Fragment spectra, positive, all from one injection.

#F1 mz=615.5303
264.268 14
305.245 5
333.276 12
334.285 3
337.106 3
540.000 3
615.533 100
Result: Composition C38H72NaO4+; not identified further. Likely class: Fatty Acyls. This ion alone may not settle the call. Confidence 0.97. Elutes at 600 s.

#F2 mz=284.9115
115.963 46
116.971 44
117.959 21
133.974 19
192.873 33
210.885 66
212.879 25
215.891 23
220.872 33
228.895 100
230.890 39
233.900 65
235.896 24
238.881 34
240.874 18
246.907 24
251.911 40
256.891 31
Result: Reads as inorganic or metal-containing ion. Confidence 0.80. Elutes at 659 s.

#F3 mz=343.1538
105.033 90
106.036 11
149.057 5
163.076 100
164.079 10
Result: [M+H]+ of C20H22O5; best candidate, uncertain: Di(propylene glycol) dibenzoate, CC(COCC(C)OC(=O)c1ccccc1)OC(=O)c1ccccc1. Likely class: Benzene and substituted derivatives. Confidence 0.61. Elutes at 458 s.
Fragment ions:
  163.076 C10H11O2+
  105.033 C7H5O+
Chance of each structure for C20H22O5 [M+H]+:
  Di(propylene glycol) dibenzoate, CC(COCC(C)OC(=O)c1ccccc1)OC(=O)c1ccccc1 61%
  2-(2-benzoyloxypropoxy)propyl benzoate, CC(COC(=O)c1ccccc1)OCC(C)OC(=O)c1ccccc1 11%
  3-(3-benzoyloxypropoxy)propyl benzoate, O=C(OCCCOCCCOC(=O)c1ccccc1)c1ccccc1 10%
  2-(1-benzoyloxypropan-2-yloxy)propyl benzoate, CC(COC(=O)c1ccccc1)OC(C)COC(=O)c1ccccc1 9%
  not listed 9%

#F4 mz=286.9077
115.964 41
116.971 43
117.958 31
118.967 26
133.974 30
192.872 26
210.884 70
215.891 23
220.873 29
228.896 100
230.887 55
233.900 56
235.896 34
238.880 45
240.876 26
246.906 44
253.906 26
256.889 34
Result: Reads as inorganic or metal-containing ion. Confidence 0.80. Elutes at 690 s.

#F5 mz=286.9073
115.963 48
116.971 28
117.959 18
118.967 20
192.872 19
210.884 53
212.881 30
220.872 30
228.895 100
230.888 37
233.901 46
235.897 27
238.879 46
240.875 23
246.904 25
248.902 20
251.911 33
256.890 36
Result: Reads as inorganic or metal-containing ion. Confidence 0.80. Elutes at 663 s.

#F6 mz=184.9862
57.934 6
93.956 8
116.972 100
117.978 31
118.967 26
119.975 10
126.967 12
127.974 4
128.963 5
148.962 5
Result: Reads as inorganic or metal-containing ion. Confidence 0.80. Elutes at 671 s.

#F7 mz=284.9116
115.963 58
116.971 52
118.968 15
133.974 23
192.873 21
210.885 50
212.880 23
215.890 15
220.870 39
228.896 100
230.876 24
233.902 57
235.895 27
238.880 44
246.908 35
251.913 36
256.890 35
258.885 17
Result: Reads as inorganic or metal-containing ion. Confidence 0.80. Elutes at 624 s.

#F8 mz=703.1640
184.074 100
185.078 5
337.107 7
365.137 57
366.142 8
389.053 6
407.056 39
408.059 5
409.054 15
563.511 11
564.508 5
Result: Ranked ion formulas (unconfirmed): C28H35N2O17S+ (score 0.09, explains 88%). Elutes at 473 s.

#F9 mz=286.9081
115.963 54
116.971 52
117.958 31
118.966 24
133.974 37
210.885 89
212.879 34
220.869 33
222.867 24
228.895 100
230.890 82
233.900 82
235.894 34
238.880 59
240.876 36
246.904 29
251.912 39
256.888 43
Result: Reads as inorganic or metal-containing ion. Confidence 0.80. Elutes at 684 s.

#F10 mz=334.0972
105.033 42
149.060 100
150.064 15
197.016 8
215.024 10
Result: No annotation. Elutes at 458 s.

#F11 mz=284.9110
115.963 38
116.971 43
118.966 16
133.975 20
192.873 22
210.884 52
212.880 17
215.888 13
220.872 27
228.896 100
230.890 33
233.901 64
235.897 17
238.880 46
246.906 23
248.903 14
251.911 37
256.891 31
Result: Reads as inorganic or metal-containing ion. Confidence 0.80. Elutes at 657 s.

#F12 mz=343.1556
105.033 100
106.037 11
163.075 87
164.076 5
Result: [M+H]+ of C20H22O5; best candidate, uncertain: Di(propylene glycol) dibenzoate, CC(COCC(C)OC(=O)c1ccccc1)OC(=O)c1ccccc1. Likely class: Benzene and substituted derivatives. Confidence 0.61. Elutes at 559 s.
Fragment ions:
  163.075 C10H11O2+
  105.033 C7H5O+
Chance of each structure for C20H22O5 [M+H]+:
  Di(propylene glycol) dibenzoate, CC(COCC(C)OC(=O)c1ccccc1)OC(=O)c1ccccc1 61%
  2-(2-benzoyloxypropoxy)propyl benzoate, CC(COC(=O)c1ccccc1)OCC(C)OC(=O)c1ccccc1 11%
  3-(3-benzoyloxypropoxy)propyl benzoate, O=C(OCCCOCCCOC(=O)c1ccccc1)c1ccccc1 10%
  2-(1-benzoyloxypropan-2-yloxy)propyl benzoate, CC(COC(=O)c1ccccc1)OC(C)COC(=O)c1ccccc1 9%
  not listed 9%

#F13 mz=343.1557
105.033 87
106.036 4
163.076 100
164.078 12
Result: [M+H]+ of C20H22O5; best candidate, uncertain: Di(propylene glycol) dibenzoate, CC(COCC(C)OC(=O)c1ccccc1)OC(=O)c1ccccc1. Likely class: Benzene and substituted derivatives. Confidence 0.61. Elutes at 565 s.
Fragment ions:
  163.076 C10H11O2+
  105.033 C7H5O+
Chance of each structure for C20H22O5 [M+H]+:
  Di(propylene glycol) dibenzoate, CC(COCC(C)OC(=O)c1ccccc1)OC(=O)c1ccccc1 61%
  2-(2-benzoyloxypropoxy)propyl benzoate, CC(COC(=O)c1ccccc1)OCC(C)OC(=O)c1ccccc1 11%
  3-(3-benzoyloxypropoxy)propyl benzoate, O=C(OCCCOCCCOC(=O)c1ccccc1)c1ccccc1 10%
  2-(1-benzoyloxypropan-2-yloxy)propyl benzoate, CC(COC(=O)c1ccccc1)OC(C)COC(=O)c1ccccc1 9%
  not listed 9%

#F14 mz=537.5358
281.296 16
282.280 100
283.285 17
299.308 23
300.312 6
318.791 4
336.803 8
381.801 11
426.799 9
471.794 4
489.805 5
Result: Tentatively N-[2-(hexadecanoylamino)ethyl]hexadecanamide, CCCCCCCCCCCCCCCC(=O)NCCNC(=O)CCCCCCCCCCCCCCC or a related isomer (C34H68N2O2, [M+H]+). Likely class: Fatty Acyls. A better scan would help confirm this. Confidence 0.53. Elutes at 679 s.
Fragment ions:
  299.308 C18H39N2O+
  282.280 C18H36NO+
  281.296 C18H37N2+
Chance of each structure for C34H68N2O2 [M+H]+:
  N-[2-(hexadecanoylamino)ethyl]hexadecanamide, CCCCCCCCCCCCCCCC(=O)NCCNC(=O)CCCCCCCCCCCCCCC 53%
  not listed 47%

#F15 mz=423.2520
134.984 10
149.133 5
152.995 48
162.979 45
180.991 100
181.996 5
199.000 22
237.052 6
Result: [M+H]+ of C20H39O7P; best candidate, uncertain: dibutyl 2-dibutoxyphosphorylbutanedioate, CCCCOC(=O)CC(C(=O)OCCCC)P(=O)(OCCCC)OCCCC. A better scan would help confirm this. Confidence 0.53. Elutes at 648 s.
Fragment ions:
  237.052 C8H14O6P+
  199.000 C4H8O7P+
  180.991 C4H6O6P+
  162.979 C4H4O5P+
  152.995 C3H6O5P+
  149.133 C11H17+
  134.984 C3H4O4P+
Chance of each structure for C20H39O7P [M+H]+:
  dibutyl 2-dibutoxyphosphorylbutanedioate, CCCCOC(=O)CC(C(=O)OCCCC)P(=O)(OCCCC)OCCCC 53%
  not listed 47%

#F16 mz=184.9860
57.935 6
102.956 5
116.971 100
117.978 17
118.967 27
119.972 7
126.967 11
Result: Reads as inorganic or metal-containing ion. Confidence 0.80. Elutes at 684 s.

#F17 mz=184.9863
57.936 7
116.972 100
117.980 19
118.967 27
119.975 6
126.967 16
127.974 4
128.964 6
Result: Reads as inorganic or metal-containing ion. Confidence 0.80. Elutes at 630 s.

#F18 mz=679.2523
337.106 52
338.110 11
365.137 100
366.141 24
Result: Ranked ion formulas (unconfirmed): C40H39O10+ (score 0.15, explains 100%). Elutes at 450 s.

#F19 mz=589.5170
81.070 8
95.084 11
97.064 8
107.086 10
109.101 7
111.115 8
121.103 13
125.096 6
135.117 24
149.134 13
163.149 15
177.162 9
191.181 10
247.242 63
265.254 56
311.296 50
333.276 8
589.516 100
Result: Likely formula C36H70O4 ([M+Na]+, ion C36H70NaO4+). Likely class: Fatty Acyls. Confidence 0.75. Elutes at 600 s.
Fragment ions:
  589.516 C36H70NaO4+ precursor
  333.276 C20H38NaO2+
  311.296 C20H39O2+
  265.254 C18H33O+
  191.181 C14H23+
  163.149 C12H19+
  149.134 C11H17+
  135.117 C10H15+
  125.096 C8H13O+
  121.103 C9H13+
  107.086 C8H11+

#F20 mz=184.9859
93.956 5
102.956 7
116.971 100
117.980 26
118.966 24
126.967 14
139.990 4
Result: Reads as inorganic or metal-containing ion. Confidence 0.80. Elutes at 676 s.

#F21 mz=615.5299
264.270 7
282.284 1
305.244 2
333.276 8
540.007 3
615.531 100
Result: Composition C38H72NaO4+; not identified further. This ion alone may not settle the call. Elutes at 602 s.

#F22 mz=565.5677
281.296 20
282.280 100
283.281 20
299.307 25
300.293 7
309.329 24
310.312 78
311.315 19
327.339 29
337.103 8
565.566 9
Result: [M+H]+ of C36H72N2O2; probably N-[2-(hexadecanoylamino)ethyl]octadecanamide, CCCCCCCCCCCCCCCCCC(=O)NCCNC(=O)CCCCCCCCCCCCCCC or a near isomer. Likely class: Fatty Acyls. Confidence 0.73. Elutes at 561 s.
Fragment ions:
  565.566 C36H73N2O2+ precursor
  327.339 C20H43N2O+
  310.312 C20H40NO+
  309.329 C20H41N2+
  300.293 C18H38NO2+
  299.307 C18H39N2O+
  282.280 C18H36NO+
  281.296 C18H37N2+
Chance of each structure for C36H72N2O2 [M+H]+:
  N-[2-(hexadecanoylamino)ethyl]octadecanamide, CCCCCCCCCCCCCCCCCC(=O)NCCNC(=O)CCCCCCCCCCCCCCC 73%
  not listed 27%

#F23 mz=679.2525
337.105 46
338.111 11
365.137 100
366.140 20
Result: Ranked ion formulas (unconfirmed): C40H39O10+ (score 0.16, explains 100%). Elutes at 674 s.

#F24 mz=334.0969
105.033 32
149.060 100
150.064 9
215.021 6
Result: Not annotated. Elutes at 493 s.

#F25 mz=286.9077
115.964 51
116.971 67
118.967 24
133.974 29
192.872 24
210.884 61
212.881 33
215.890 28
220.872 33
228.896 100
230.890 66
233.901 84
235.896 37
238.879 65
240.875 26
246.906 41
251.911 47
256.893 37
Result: Reads as inorganic or metal-containing ion. Confidence 0.80. Elutes at 668 s.

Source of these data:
MS platform: maXis
Run type: blank
Method: C18 RP-UPLC maXis Impact positive mode
Tags: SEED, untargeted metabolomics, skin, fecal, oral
